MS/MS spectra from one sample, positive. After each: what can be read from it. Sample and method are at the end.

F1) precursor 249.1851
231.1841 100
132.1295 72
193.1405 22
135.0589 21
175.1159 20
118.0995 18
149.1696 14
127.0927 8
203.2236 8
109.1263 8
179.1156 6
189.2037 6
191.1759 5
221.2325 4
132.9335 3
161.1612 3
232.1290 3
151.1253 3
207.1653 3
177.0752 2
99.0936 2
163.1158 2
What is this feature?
Composition C16H25O2+; not identified further. A better scan would help confirm this. Much of the strong signal is not assigned to this ion. Eluted at 530 s.

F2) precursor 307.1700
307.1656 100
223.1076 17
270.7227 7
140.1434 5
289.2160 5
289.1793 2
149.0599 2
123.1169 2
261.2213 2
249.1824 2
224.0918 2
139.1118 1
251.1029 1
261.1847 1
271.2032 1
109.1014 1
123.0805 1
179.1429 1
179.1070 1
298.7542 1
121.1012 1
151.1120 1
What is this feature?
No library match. No confident formula. Low-mass fragments fit 140.1434 C9H18N+, 123.1169 C9H15+. Eluted at 530 s.

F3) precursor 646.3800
201.1118 100 C10H17O4+
111.0442 40 C6H7O2+
129.0546 38 C6H9O3+
183.1015 36 C10H15O3+
133.0860 25 C6H13O3+
255.1591 17 C14H23O4+
140.1434 16
184.0729 13 C9H12O4+•
101.0597 12 C5H9O2+
401.2158 9 C20H33O8+
171.1378 9 C10H19O2+
329.1596 8 C16H25O7+
147.0657 5 C6H11O4+
177.1128 4 C8H17O4+
131.0701 4 C6H11O3+
113.0603 4
134.0894 4
311.1495 3
117.0916 3
175.7902 3
620.7683 3
628.3547 3
What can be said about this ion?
Ion formula probably C32H56NO12+. Estimated probability 0.65. Eluted at 535 s.
Structure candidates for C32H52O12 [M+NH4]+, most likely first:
O=C1CCCCCCC(=O)OCCCCOC(=O)CCCCC(=O)OCCCCOC(=O)CCCCC(=O)OCCCCO1 (in silico) 0.10
not listed 0.90

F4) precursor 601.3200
201.1119 100 C10H17O4+
129.0547 38 C6H9O3+
111.0442 37 C6H7O2+
183.1014 33 C10H15O3+
255.1590 18 C14H23O4+
401.2174 13 C20H33O8+
101.0599 12 C5H9O2+
329.1595 9 C16H25O7+
147.0652 7 C6H11O4+
311.1492 5 C16H23O6+
133.0860 4
383.2068 4
177.1120 2
Identity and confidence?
[M+H]+ of C30H48O12, probably (AA-BD)3 cyclic, O=C1CCCCC(=O)OCCCCOC(=O)CCCCC(=O)OCCCCOC(=O)CCCCC(=O)OCCCCO1. Likely class: Carboxylic acids and derivatives. Estimated probability 0.81. Eluted at 545 s.
Structure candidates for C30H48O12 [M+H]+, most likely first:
(AA-BD)3 cyclic, O=C1CCCCC(=O)OCCCCOC(=O)CCCCC(=O)OCCCCOC(=O)CCCCC(=O)OCCCCO1 0.81
not listed 0.19

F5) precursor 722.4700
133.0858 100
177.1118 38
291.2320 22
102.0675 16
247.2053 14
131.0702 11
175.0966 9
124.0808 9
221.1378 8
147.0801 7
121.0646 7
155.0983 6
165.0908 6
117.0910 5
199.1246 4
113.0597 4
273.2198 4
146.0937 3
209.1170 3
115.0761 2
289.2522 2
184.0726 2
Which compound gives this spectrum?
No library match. Tentative formulas, best first: C40H69NO8P+ (score 0.10, explains 95%). Eluted at 547 s.

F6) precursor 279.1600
149.0233 100 C8H5O3+
95.0856 28 C7H11+
109.1012 23 C8H13+
123.1168 18 C9H15+
149.0598 12 C9H9O2+
261.2206 11
137.1327 11 C10H17+
121.1013 10 C9H13+
261.1834 9
163.1116 8 C11H15O+
135.1168 7 C10H15+
173.1324 6 C13H17+
123.0807 6 C8H11O+
159.1166 6 C12H15+
149.0956 5 C10H13O+
151.1483 5 C11H19+
151.1119 5 C10H15O+
195.1373 5 C12H19O2+
107.0859 4 C8H11+
137.0962 4 C9H13O+
149.1328 4 C11H17+
209.1527 4 C13H21O2+
Identity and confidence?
Likely formula C16H22O4 ([M+H]+, ion C16H23O4+). Likely class: Benzene and substituted derivatives. A better scan would help confirm this. Estimated probability 0.89. Eluted at 548 s.
Structure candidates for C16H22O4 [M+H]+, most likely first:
Dibutyl phthalate, CCCCOC(=O)c1ccccc1C(=O)OCCCC 0.16
Diisobutyl phthalate, CC(C)COC(=O)c1ccccc1C(=O)OCC(C)C 0.07
Octyl hydrogen phthalate, CCCCCCCCOC(=O)c1ccccc1C(=O)O 0.05
MEHP, CCCCC(CC)COC(=O)c1ccccc1C(=O)O 0.04
not listed 0.68

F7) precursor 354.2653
137.0598 100 C8H9O2+
301.2162 28 C20H29O2+
109.0650 21 C7H9O+
145.1012 20 C11H13+
165.0909 17 C10H13O2+
93.0701 16 C7H9+
147.0806 15 C10H11O+
283.2054 14 C20H27O+
149.1325 12 C11H17+
119.0856 12 C9H11+
163.1117 12 C11H15O+
111.1170 11 C8H15+
161.0960 10 C11H13O+
127.0756 10 C7H11O2+
217.1584 10
196.1330 10 C11H18NO2+
135.1169 9 C10H15+
105.0700 8 C8H9+
131.0855 8 C10H11+
107.0857 8 C8H11+
336.2539 8 C20H34NO3+
117.0702 8 C9H9+
Annotation?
Ion formula probably C20H36NO4+. Estimated probability 0.67. Eluted at 550 s.

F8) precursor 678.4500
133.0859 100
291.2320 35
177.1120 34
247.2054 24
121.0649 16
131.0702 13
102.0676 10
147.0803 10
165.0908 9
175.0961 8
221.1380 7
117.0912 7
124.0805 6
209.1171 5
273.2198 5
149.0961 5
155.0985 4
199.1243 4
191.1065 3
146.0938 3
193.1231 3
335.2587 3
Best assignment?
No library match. Tentative formulas, best first: C38H65NO7P+ (score 0.22, explains 97%). Eluted at 551 s.

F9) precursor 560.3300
184.0732 100 C5H15NO4P+
104.1072 47 C5H14NO+
133.0859 25
542.3255 16 C28H49NO7P+
560.3250 10
177.1114 8
121.0647 7 C8H9O+
165.0908 4 C10H13O2+
117.0926 4
113.0600 4 C6H9O2+
247.2053 4 C17H27O+
546.5649 4
141.0910 4 C8H13O2+
454.3702 4
97.0647 4
163.0768 4
111.0824 3
103.1175 3
404.0663 3
Annotation?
Likely formula C28H50NO8P ([M+H]+, ion C28H51NO8P+). Likely class: Glycerophospholipids. Estimated probability 0.93. Eluted at 561 s.

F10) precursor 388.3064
388.3061 100 C21H42NO5+ (precursor)
145.0496 23 C6H9O4+
311.2220 11 C18H31O4+
144.1019 8 C7H14NO2+
103.0392 7 C4H7O3+
209.1899 5 C14H25O+
191.1795 5 C14H23+
121.1013 3 C9H13+
329.2322 3 C18H33O5+
332.1344 3
135.1169 2 C10H15+
109.1014 2 C8H13+
139.1117 2 C9H15O+
172.1333 2 C9H18NO2+
101.0598 2 C5H9O2+
97.1014 2 C7H13+
158.1174 1 C8H16NO2+
204.1228 1 C9H18NO4+
125.0963 1 C8H13O+
111.1171 1 C8H15+
175.0158 1
95.0857 1 C7H11+
Which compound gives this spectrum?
A weak lead: CAR 14:0;O, C21H41NO5, [M+H]+. Estimated probability 0.66. Eluted at 563 s.

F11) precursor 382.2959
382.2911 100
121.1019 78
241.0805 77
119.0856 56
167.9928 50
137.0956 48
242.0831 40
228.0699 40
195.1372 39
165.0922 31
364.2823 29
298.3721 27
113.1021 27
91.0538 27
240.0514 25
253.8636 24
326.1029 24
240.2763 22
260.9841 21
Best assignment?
Composition C22H40NO4+; not identified further. Eluted at 573 s.

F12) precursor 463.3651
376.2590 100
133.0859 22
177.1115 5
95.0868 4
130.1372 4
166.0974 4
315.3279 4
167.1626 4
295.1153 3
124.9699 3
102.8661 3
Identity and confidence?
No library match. Tentative formulas, best first: C26H47N4O3+ (score 0.21, explains 71%). Eluted at 578 s.

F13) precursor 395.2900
377.3515 100
378.2661 76 C22H36NO4+
311.1606 49
123.0805 34 C8H11O+
228.0866 23
109.1015 22 C8H13+
149.0600 20 C9H9O2+
123.1165 18 C9H15+
227.0845 16
269.1721 15
195.1368 14 C12H19O2+
378.1378 13
183.1487 13 C10H19N2O+
335.2198 13 C20H31O4+
95.0855 10 C7H11+
191.1080 10 C12H15O2+
377.2630 10
363.3007 9
135.0809 9 C9H11O+
111.1170 9 C8H15+
197.1985 9
135.1180 8 C10H15+
Identity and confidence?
Ion formula probably C22H39N2O4+. Estimated probability 0.60. Eluted at 582 s.

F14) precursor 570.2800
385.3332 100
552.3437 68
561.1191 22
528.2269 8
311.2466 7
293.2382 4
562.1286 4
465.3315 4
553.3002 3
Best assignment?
Composition C28H45NO9P+; not identified further. A better scan would help confirm this. Eluted at 588 s.

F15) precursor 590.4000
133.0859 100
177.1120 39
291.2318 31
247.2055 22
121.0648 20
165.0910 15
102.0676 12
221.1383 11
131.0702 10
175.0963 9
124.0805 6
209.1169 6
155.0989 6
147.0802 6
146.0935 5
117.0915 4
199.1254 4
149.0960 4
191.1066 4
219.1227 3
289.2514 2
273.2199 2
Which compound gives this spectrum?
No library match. Tentative formulas, best first: C29H56N3O9+ (score 0.24, explains 90%). Eluted at 591 s.

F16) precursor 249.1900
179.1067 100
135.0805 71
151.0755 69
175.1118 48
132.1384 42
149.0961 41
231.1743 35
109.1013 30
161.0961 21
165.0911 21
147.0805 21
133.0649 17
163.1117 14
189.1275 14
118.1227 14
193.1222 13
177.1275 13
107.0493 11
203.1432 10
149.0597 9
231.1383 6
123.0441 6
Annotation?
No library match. No confident formula. Eluted at 591 s.

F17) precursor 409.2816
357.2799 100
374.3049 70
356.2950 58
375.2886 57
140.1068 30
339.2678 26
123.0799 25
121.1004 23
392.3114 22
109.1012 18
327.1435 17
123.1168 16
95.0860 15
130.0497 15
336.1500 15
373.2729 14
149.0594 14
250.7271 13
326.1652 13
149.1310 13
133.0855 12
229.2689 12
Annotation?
Ion formula probably C21H37N4O4+. This ion alone may not settle the call. Eluted at 593 s.

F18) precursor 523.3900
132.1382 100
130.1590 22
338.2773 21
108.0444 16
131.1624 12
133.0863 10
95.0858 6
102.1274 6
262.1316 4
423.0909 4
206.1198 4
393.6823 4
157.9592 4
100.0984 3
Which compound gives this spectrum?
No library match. No confident formula. Low-mass fragments fit 132.1382 C7H18NO+, 130.1590 C8H20N+, 102.1274 C6H16N+, 95.0858 C7H11+. Eluted at 600 s.

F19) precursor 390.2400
306.1816 100 C16H24N3O3+
390.2396 84 C21H32N3O4+ (precursor)
307.1661 3
289.1550 2
What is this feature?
Likely formula C21H31N3O4 ([M+H]+, ion C21H32N3O4+). Estimated probability 0.76. Eluted at 601 s.

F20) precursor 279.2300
279.2321 100 C18H31O2+ (precursor)
95.0857 43 C7H11+
109.1014 30 C8H13+
149.0234 28
123.1170 25 C9H15+
137.1325 20 C10H17+
173.1324 10
151.1482 10 C11H19+
209.1535 9 C13H21O2+
195.1380 9 C12H19O2+
261.2213 9 C18H29O+
121.1014 7 C9H13+
135.1169 6 C10H15+
223.1690 6 C14H23O2+
149.1325 6 C11H17+
177.1276 5 C12H17O+
191.1431 5 C13H19O+
243.2112 5 C18H27+
187.1481 4
107.0858 4 C8H11+
181.1224 4 C11H17O2+
159.1170 4
Annotation?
Likely the lipid FA 18:3 (C18H30O2, [M+H]+). Estimated probability 0.78. Eluted at 609 s.

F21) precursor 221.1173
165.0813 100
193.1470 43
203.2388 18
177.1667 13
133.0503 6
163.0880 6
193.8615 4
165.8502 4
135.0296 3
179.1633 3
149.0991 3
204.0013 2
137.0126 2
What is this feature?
Composition C13H17O3+; not identified further. A better scan would help confirm this. Much of the strong signal is not assigned to this ion. Eluted at 610 s.

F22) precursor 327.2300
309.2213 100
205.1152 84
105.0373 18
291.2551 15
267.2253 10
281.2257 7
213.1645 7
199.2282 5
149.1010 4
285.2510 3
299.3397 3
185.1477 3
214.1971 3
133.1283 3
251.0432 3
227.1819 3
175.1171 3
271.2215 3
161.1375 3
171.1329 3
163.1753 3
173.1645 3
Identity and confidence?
Ion formula probably C22H31O2+. Much of the strong signal is not assigned to this ion. Eluted at 616 s.

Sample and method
Species: Mus musculus; MERS coronavirus
Instrument: LTQ Orbitrap Velos
Study design: Lipidomics of lungs from hDPP4 transgenic mice infected with mouse-adapted icMERS-CoV at two doses, compared with mock-infected controls, sampled on days 2, 4 and 7. The study is part of a multi-omics compendium of host responses to viral infection.
Method: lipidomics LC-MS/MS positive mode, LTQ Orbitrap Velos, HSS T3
Treatment: icMERS-CoV MA1 infection, 5x10^6 pfu
Material: lung
Time: day 7
Dose: 5x10^6 pfu
Strain: C57BL/6J-hDPP4
Title: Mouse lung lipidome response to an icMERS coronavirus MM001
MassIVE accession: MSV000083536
